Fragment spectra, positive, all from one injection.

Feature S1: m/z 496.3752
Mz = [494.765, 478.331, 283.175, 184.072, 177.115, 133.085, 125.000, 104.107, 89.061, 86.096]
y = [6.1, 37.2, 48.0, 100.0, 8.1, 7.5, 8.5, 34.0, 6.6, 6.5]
label = ["", "", "", "C5H15NO4P+", "", "", "C2H6O4P+", "C5H14NO+", "", "C5H12N+"]
Result: C25H55NO6P+; most likely C25H54NO6P as [M+H]+. No structure assigned. Likely class: Glycerophospholipids. Retention 2.4 min.
Ranked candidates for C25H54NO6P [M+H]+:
- 1-O-hexadecyl-2-C-methyl-3-phosphatidylcholine, CCCCCCCCCCCCCCCCOCC(C)(O)COP(=O)([O-])OCC[N+](C)(C)C (0.30)
- 1-O-Hexadecyl-2-O-methyl-rac-glycero-3-phosphocholine, CCCCCCCCCCCCCCCCOCC(COP(=O)([O-])OCC[N+](C)(C)C)OC (0.06)
- none of these (0.64)

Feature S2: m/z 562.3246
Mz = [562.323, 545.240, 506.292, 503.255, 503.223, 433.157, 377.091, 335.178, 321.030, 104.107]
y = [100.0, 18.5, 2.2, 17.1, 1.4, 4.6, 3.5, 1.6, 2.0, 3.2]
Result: Ion formula probably C26H54KNO7P+. Retention 2.5 min.

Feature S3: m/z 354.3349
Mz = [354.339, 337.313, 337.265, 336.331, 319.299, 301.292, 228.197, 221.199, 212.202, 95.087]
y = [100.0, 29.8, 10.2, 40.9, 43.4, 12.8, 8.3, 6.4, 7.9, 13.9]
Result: The ion is C22H44NO2+. A better scan would help confirm this. Retention 2.6 min.

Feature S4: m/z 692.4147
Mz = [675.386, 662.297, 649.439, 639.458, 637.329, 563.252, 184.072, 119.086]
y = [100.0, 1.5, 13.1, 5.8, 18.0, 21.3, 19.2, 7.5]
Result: Formula candidates: C41H58NO8+ (score 0.29, explains 65%). Low-mass fragments fit 119.086 C9H11+. Retention 2.7 min.

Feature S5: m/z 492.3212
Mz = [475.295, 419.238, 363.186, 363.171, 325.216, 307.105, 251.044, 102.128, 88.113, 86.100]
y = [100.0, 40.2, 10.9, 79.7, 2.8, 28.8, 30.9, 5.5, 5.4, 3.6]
label = ["C28H44O4P+ (loss of NH3)", "", "", "C20H28O4P+ (loss of C8H19N)", "", "", "", "", "", ""]
Result: Ion formula probably C28H47NO4P+. This spectrum alone may not be enough to confirm it. Retention 2.8 min.
Ranked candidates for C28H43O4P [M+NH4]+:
- bis(2,4-ditert-butylphenyl) hydrogen phosphate, CC(C)(C)c1ccc(OP(=O)(O)Oc2ccc(C(C)(C)C)cc2C(C)(C)C)c(C(C)(C)C)c1 (0.15)
- bis(2,6-ditert-butylphenyl) hydrogen phosphate, CC(C)(C)c1cccc(C(C)(C)C)c1OP(=O)(O)Oc1c(C(C)(C)C)cccc1C(C)(C)C (0.04)
- none of these (0.81)

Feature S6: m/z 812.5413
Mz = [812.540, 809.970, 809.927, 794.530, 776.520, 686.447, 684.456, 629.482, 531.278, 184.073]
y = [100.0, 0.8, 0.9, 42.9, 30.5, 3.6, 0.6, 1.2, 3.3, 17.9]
label = ["precursor", "", "", "C44H77NO9P+ (loss of H2O)", "C44H75NO8P+ (loss of 2 H2O)", "", "", "", "", "C5H15NO4P+"]
Result: A weak lead: PC 36:5;O2, C44H78NO10P, [M+H]+. A better scan would help confirm this. Retention 2.9 min.

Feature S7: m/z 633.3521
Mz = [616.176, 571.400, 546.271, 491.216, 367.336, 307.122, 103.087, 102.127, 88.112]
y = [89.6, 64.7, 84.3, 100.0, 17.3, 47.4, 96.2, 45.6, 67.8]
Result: Low-mass fragments fit 103.087 C4H11N2O+, 102.127 C6H16N+, 88.112 C5H14N+. Retention 3.1 min.

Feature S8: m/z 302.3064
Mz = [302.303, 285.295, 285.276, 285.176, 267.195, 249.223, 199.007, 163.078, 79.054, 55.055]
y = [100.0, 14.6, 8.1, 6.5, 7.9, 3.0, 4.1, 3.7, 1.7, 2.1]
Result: The ion is C18H40NO2+. A better scan would help confirm this. Retention 3.2 min.

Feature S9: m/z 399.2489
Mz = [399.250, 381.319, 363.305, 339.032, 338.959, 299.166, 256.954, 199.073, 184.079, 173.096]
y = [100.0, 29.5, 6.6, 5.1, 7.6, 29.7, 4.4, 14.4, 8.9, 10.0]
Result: Ion formula probably C18H40O7P+. Retention 3.4 min.

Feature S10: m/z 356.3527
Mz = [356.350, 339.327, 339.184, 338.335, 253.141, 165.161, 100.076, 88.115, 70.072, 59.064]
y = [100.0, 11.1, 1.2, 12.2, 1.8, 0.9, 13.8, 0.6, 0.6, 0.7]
label = ["precursor", "C22H43O2+ (loss of NH3)", "", "", "", "", "C5H10NO+", "", "", ""]
Result: Ion formula probably C22H46NO2+. Retention 3.4 min.

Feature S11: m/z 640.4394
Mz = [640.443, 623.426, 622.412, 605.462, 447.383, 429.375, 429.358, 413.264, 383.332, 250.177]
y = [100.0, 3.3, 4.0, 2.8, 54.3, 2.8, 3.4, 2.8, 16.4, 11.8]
label = ["precursor", "", "", "", "C29H51O3+ (loss of C6H11NO6)", "C29H49O2+", "C25H49O5+", "", "C27H43O+", ""]
Result: Ion formula probably C35H62NO9+. Retention 3.6 min.

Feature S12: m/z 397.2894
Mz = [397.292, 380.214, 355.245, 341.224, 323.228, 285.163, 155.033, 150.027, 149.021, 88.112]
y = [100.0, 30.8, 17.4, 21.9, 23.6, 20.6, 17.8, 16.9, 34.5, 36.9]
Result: Precursor loses C3H6 to 355.245. Low-mass fragments fit 88.112 C5H14N+. Retention 3.6 min.

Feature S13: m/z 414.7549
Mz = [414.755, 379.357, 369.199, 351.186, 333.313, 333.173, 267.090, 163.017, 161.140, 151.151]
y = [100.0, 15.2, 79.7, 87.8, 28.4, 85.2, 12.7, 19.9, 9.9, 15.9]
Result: Low-mass fragments fit 161.140 C6H17N4O+. Retention 3.6 min.

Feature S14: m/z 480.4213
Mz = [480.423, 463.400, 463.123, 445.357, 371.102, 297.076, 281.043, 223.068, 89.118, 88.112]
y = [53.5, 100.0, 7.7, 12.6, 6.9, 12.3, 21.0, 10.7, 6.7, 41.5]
label = ["precursor", "C26H55O6+ (loss of NH3)", "", "", "", "", "", "", "", ""]
Result: Ion formula probably C26H58NO6+. Retention 3.6 min.

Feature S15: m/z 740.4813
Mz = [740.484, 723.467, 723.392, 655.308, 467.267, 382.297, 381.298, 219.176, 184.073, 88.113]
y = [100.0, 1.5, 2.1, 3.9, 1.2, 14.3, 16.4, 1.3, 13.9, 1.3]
label = ["precursor", "", "", "", "", "", "", "", "", "C5H14N+"]
Result: A weak lead: PS O-32:2, C38H72NO9P, [M+Na]+. Another ion of the same compound would help confirm this. Retention 3.7 min.

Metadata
Organism: Rattus norvegicus
Time: 52 weeks of diet
Treatment: ad libitum feeding
Genotype: high capacity runner
Method: reversed phase LC-QTOF
Material: plasma
Feeding state: Fed
Study: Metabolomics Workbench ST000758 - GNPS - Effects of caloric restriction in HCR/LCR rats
